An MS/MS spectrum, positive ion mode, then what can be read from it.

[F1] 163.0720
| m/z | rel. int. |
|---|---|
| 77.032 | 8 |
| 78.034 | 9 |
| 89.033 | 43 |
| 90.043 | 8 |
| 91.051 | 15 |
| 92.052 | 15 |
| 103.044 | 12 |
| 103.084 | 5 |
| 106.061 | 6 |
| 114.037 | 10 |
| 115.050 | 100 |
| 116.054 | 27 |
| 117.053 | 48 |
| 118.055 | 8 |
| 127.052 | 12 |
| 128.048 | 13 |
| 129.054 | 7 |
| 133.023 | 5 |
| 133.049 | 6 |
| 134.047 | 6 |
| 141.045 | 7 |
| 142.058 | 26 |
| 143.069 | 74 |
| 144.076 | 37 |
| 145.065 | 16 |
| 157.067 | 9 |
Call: Precursor loses 2 H2O to 127.052. Low-mass fragments fit 115.050 C4H7N2O2+. No confident formula. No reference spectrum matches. It comes off at 2.7 min.

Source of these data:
Species: Homo sapiens
MS platform: maXis
Study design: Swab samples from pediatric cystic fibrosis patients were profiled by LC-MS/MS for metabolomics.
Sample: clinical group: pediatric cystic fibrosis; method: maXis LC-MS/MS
Title: Pediatric CF samples
Accession: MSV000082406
